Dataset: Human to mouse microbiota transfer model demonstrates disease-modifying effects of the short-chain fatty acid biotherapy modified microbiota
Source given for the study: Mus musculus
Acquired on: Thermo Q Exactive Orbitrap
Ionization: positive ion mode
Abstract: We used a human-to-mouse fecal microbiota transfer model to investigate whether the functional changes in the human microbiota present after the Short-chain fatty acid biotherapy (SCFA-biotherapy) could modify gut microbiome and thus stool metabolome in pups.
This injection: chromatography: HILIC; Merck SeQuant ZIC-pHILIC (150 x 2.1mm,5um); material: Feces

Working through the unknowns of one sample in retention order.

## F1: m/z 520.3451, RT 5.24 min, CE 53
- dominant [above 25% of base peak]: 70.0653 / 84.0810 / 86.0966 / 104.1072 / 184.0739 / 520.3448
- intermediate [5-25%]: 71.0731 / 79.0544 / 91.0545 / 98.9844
By mass alone: 104.1072 C5H14NO+, 91.0545 C7H7+, 86.0966 C5H12N+, 84.0810 C5H10N+, 79.0544 C6H7+, 70.0653 C4H8N+. No formula scored well. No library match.

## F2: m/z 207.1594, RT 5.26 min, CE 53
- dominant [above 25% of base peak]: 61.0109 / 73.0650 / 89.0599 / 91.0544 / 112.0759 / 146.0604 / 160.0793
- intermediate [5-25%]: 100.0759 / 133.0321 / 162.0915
By mass alone: 89.0599 C4H9O2+, 73.0650 C4H9O+. No formula scored well. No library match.

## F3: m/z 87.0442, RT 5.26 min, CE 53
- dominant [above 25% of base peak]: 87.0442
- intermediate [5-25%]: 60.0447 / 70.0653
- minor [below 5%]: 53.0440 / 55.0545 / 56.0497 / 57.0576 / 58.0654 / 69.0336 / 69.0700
By mass alone: 69.0336 C4H5O+, 55.0545 C4H7+. No formula scored well. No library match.

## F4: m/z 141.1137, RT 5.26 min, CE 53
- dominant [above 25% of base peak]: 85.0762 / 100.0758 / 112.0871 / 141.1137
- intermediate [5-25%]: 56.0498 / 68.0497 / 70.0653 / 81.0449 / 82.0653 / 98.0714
Composition C6H13N4+; not identified further. (p = 0.97).
Fragment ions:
- 141.1137: precursor
- 112.0871: C5H10N3+
- 98.0714: C4H8N3+
- 85.0762: C4H9N2+
- 82.0653: C5H8N+
- 81.0449: C4H5N2+
- 70.0653: C4H8N+
- 68.0497: C4H6N+
- 56.0498: C3H6N+

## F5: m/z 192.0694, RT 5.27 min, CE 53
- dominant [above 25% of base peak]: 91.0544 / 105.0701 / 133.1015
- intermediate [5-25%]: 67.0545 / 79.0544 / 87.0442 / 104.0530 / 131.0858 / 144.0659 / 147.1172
Ion formula probably C7H14NO3S+. The call may need more than this one scan. Some main peaks are unassigned, so the spectrum may be mixed.

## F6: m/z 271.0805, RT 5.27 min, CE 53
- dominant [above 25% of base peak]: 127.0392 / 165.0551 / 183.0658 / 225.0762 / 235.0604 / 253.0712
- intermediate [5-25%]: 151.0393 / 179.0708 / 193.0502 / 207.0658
C12H15O7+; most likely C12H14O7 as [M+H]+. No structure assigned. (p = 0.72).
Fragment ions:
- 253.0712: C12H13O6+
- 235.0604: C12H11O5+
- 225.0762: C11H13O5+
- 207.0658: C11H11O4+
- 193.0502: C10H9O4+
- 183.0658: C9H11O4+
- 179.0708: C10H11O3+
- 165.0551: C9H9O3+
- 151.0393: C8H7O3+
- 127.0392: C6H7O3+

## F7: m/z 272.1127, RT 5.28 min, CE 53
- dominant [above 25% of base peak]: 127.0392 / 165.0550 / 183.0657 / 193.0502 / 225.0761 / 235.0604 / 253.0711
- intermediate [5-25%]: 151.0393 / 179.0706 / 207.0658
Ranked ion formulas (unconfirmed): C12H18NO6+, score 0.73. Assuming C12H18NO6+: main product ions: 225.0761 C11H13O5+, 207.0658 C11H11O4+, 193.0502 C10H9O4+, 183.0657 C9H11O4+, 179.0706 C10H11O3+, 165.0550 C9H9O3+, 151.0393 C8H7O3+, 127.0392 C6H7O3+. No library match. The spectrum may be mixed.

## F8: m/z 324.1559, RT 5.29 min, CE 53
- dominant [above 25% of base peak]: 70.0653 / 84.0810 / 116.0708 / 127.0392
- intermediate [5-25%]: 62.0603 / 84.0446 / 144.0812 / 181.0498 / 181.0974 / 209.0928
C15H22N3O5+; most likely C15H21N3O5 as [M+H]+. No structure assigned. (p = 0.74) The spectrum may be mixed.
Fragment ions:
- 209.0928: C10H13N2O3+
- 181.0974: C9H13N2O2+
- 181.0498: C9H9O4+
- 144.0812: C10H10N+
- 127.0392: C6H7O3+
- 116.0708: C5H10NO2+
- 84.0810: C5H10N+
- 84.0446: C4H6NO+
- 70.0653: C4H8N+
- 62.0603: C2H8NO+
Possible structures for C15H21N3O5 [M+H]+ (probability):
- O=C1CCC(C(=O)N2CCCC2C(=O)N2CCCC2C(=O)O)N1 (in silico), p=15%
- not listed, p=85%

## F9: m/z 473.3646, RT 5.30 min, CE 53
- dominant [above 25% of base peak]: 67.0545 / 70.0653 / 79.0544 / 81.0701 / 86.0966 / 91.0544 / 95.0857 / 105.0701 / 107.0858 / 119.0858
By mass alone: 119.0858 C9H11+, 107.0858 C8H11+, 105.0701 C8H9+, 95.0857 C7H11+, 91.0544 C7H7+, 86.0966 C5H12N+, 81.0701 C6H9+, 79.0544 C6H7+, 70.0653 C4H8N+, 67.0545 C5H7+. No formula scored well. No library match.

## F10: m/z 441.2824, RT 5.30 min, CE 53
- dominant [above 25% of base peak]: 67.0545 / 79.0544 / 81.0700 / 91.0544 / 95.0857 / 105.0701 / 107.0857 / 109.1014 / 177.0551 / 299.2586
By mass alone: 109.1014 C8H13+, 107.0857 C8H11+, 105.0701 C8H9+, 95.0857 C7H11+, 91.0544 C7H7+, 81.0700 C6H9+, 79.0544 C6H7+, 67.0545 C5H7+. No formula scored well. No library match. The spectrum may be mixed.

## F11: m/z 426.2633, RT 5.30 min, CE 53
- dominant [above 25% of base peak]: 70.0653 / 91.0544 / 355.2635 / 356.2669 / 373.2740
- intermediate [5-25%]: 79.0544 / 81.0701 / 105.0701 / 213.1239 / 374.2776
By mass alone: 105.0701 C8H9+, 91.0544 C7H7+, 81.0701 C6H9+, 79.0544 C6H7+, 70.0653 C4H8N+. No formula scored well. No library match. The spectrum may be mixed.

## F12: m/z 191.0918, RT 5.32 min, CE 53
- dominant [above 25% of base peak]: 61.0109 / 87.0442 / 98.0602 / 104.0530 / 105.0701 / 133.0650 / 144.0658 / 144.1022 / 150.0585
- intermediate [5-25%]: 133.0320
By mass alone: 144.0658 C6H10NO3+, 98.0602 C5H8NO+, 87.0442 C4H7O2+. No formula scored well. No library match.

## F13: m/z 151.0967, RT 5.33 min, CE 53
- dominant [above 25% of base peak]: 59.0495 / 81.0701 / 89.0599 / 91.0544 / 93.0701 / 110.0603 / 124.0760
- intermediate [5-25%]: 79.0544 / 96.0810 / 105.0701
Composition C6H15O4+; not identified further.

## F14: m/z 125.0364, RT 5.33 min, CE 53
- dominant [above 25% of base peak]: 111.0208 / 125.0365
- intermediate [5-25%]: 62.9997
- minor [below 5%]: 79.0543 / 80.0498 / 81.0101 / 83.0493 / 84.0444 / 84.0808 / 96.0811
Ion formula probably C3H10O3P+. (p = 0.63).
Fragment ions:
- 125.0365: precursor
- 111.0208: C2H8O3P+
Possible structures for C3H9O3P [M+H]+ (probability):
- Dimethyl methylphosphonate, COP(C)(=O)OC, p=51%
- not listed, p=49%

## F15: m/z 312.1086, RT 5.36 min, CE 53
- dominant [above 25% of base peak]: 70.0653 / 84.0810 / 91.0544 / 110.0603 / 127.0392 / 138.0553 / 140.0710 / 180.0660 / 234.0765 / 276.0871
C14H18NO7+; most likely C14H17NO7 as [M+H]+. No structure assigned. (p = 0.76) The spectrum may be mixed.
Fragment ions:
- 276.0871: C14H14NO5+
- 234.0765: C12H12NO4+
- 180.0660: C9H10NO3+
- 140.0710: C7H10NO2+
- 138.0553: C7H8NO2+
- 127.0392: C6H7O3+
- 110.0603: C6H8NO+
- 91.0544: C7H7+
- 84.0810: C5H10N+
- 70.0653: C4H8N+

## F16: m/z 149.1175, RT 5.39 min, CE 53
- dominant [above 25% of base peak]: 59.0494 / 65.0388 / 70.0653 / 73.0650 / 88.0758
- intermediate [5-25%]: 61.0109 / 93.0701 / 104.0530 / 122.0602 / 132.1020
By mass alone: 88.0758 C4H10NO+, 73.0650 C4H9O+, 70.0653 C4H8N+, 59.0494 C3H7O+. No formula scored well. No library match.

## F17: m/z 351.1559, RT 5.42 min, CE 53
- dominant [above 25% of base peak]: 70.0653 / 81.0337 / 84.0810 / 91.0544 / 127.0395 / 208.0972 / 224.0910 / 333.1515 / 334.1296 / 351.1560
Ion formula probably C17H23N2O6+. (p = 0.58).
Fragment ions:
- 351.1560: precursor
- 334.1296: C17H20NO6+
- 208.0972: C11H14NO3+
- 127.0395: C6H7O3+
- 91.0544: C7H7+
- 84.0810: C5H10N+
- 81.0337: C5H5O+
- 70.0653: C4H8N+
Possible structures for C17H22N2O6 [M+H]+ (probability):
- CCOC(=O)N1CCC(N2CC34C=CC(O3)C(C(=O)O)C4C2=O)CC1, p=43%
- not listed, p=57%

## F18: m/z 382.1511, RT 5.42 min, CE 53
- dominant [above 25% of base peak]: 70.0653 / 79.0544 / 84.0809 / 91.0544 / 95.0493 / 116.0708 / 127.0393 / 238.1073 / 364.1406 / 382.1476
Neutral losses: H2O to 364.1406. Ranked ion formulas (unconfirmed): C18H24NO8+, score 0.82. Assuming C18H24NO8+: fragments: 364.1406 C18H22NO7+, 238.1073 C12H16NO4+, 127.0393 C6H7O3+, 116.0708 C5H10NO2+, 95.0493 C6H7O+, 91.0544 C7H7+, 84.0809 C5H10N+, 79.0544 C6H7+, 70.0653 C4H8N+. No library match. The spectrum may be mixed.

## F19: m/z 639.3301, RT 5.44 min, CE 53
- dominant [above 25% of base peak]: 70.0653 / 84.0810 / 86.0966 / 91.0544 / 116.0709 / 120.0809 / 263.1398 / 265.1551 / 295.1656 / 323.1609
By mass alone: 120.0809 C8H10N+, 116.0709 C5H10NO2+, 91.0544 C7H7+, 86.0966 C5H12N+, 84.0810 C5H10N+, 70.0653 C4H8N+. No formula scored well. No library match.

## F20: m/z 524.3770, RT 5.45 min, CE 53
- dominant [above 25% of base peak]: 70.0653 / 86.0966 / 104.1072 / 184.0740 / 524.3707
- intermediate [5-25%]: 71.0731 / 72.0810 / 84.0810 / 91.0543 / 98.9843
By mass alone: 104.1072 C5H14NO+, 91.0543 C7H7+, 86.0966 C5H12N+, 84.0810 C5H10N+, 72.0810 C4H10N+, 70.0653 C4H8N+. No formula scored well. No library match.

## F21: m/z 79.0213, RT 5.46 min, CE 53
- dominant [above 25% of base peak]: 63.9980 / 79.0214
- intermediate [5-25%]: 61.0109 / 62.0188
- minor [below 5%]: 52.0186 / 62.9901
Dimethyl sulfoxide, C[S+](C)[O-]; C2H6OS, [M+H]+. No standard was run. (p = 0.90).
Fragment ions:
- 79.0214: precursor
- 61.0109: C2H5S+
Possible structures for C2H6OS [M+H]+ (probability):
- Dimethyl sulfoxide, C[S+](C)[O-], p=90%
- not listed, p=10%

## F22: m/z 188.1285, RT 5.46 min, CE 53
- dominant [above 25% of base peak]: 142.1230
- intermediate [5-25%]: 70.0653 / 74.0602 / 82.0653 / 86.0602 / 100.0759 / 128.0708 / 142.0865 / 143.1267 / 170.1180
Tentatively 4-methyl-2-(2-oxopropylamino)pentanoic acid, CC(=O)CNC(CC(C)C)C(=O)O or a related isomer (C9H17NO3, [M+H]+). (p = 0.69).
Fragment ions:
- 170.1180: C9H16NO2+
- 142.1230: C8H16NO+
- 142.0865: C7H12NO2+
- 128.0708: C6H10NO2+
- 100.0759: C5H10NO+
- 86.0602: C4H8NO+
- 82.0653: C5H8N+
- 74.0602: C3H8NO+
- 70.0653: C4H8N+
Possible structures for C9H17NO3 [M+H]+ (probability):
- 4-methyl-2-(2-oxopropylamino)pentanoic acid, CC(=O)CNC(CC(C)C)C(=O)O, p=69%
- CC(C)CC(NC(C)C=O)C(=O)O, p=6%
- not listed, p=25%

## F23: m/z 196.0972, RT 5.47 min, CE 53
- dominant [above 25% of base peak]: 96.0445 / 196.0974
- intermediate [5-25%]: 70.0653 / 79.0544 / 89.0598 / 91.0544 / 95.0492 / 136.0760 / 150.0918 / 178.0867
Ion formula probably C10H14NO3+. (p = 0.90).
Fragment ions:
- 196.0974: precursor
- 178.0867: C10H12NO2+
- 150.0918: C9H12NO+
- 136.0760: C8H10NO+
- 96.0445: C5H6NO+
- 95.0492: C6H7O+
- 91.0544: C7H7+
- 89.0598: C4H9O2+
- 79.0544: C6H7+
- 70.0653: C4H8N+

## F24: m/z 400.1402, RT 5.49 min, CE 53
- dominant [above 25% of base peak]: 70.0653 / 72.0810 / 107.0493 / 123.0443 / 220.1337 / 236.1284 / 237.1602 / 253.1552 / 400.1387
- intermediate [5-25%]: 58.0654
By mass alone: 123.0443 C7H7O2+, 107.0493 C7H7O+, 72.0810 C4H10N+, 70.0653 C4H8N+, 58.0654 C3H8N+. No formula scored well. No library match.

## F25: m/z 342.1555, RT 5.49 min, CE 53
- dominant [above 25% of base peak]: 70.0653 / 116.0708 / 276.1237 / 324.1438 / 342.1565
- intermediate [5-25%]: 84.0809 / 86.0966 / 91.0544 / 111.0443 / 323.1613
C16H24NO7+; most likely C16H23NO7 as [M+H]+. No structure assigned. (p = 0.77) The spectrum may be mixed.
Fragment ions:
- 342.1565: precursor
- 324.1438: C16H22NO6+
- 276.1237: C15H18NO4+
- 116.0708: C5H10NO2+
- 111.0443: C6H7O2+
- 91.0544: C7H7+
- 86.0966: C5H12N+
- 84.0809: C5H10N+
- 70.0653: C4H8N+

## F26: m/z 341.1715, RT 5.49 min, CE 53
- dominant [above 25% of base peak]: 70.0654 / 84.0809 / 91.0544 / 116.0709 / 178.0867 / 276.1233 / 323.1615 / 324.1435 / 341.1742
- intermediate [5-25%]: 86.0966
C16H25N2O6+; most likely C16H24N2O6 as [M+H]+. No structure assigned. (p = 0.77).
Fragment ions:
- 341.1742: precursor
- 323.1615: C16H23N2O5+
- 276.1233: C15H18NO4+
- 178.0867: C10H12NO2+
- 116.0709: C5H10NO2+
- 91.0544: C7H7+
- 86.0966: C5H12N+
- 84.0809: C5H10N+
- 70.0654: C4H8N+
Possible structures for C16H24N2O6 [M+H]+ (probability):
- Miridesap, O=C(O)C1CCCN1C(=O)CCCCC(=O)N1CCCC1C(=O)O, p=19%
- not listed, p=81%

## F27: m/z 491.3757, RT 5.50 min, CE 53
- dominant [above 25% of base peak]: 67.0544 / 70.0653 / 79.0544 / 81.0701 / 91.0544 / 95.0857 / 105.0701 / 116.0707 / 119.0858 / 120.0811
By mass alone: 120.0811 C8H10N+, 119.0858 C9H11+, 116.0707 C5H10NO2+, 105.0701 C8H9+, 95.0857 C7H11+, 91.0544 C7H7+, 81.0701 C6H9+, 79.0544 C6H7+, 70.0653 C4H8N+, 67.0544 C5H7+. No formula scored well. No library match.

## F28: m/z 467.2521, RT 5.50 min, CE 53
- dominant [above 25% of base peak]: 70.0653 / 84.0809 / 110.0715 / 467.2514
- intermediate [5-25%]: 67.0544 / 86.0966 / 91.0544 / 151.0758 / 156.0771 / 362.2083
By mass alone: 156.0771 C6H10N3O2+, 151.0758 C9H11O2+, 110.0715 C5H8N3+, 91.0544 C7H7+, 86.0966 C5H12N+, 84.0809 C5H10N+, 70.0653 C4H8N+, 67.0544 C5H7+. Ranked ion formulas (unconfirmed): C22H35N4O7+, score 0.09. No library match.

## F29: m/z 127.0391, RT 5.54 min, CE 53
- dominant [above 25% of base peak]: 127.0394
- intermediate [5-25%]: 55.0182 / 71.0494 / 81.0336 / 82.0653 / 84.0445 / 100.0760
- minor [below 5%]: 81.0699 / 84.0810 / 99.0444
Neutral losses: CO to 99.0444, CH2O2 to 81.0336. By mass alone: 99.0444 C5H7O2+, 81.0336 C5H5O+, 71.0494 C4H7O+, 55.0182 C3H3O+. No formula scored well. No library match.

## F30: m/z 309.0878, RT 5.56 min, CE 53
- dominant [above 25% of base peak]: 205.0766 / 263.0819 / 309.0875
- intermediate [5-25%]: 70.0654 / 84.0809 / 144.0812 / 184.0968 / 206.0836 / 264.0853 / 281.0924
Ion formula probably C17H13N2O4+. (p = 0.86) The spectrum may be mixed.
Fragment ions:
- 309.0875: precursor
- 281.0924: C16H13N2O3+
- 263.0819: C16H11N2O2+
- 206.0836: C14H10N2+•
- 205.0766: C14H9N2+
Possible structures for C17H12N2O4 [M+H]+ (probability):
- Flazin, O=C(O)c1cc2c([nH]c3ccccc32)c(-c2ccc(CO)o2)n1, p=47%
- not listed, p=53%
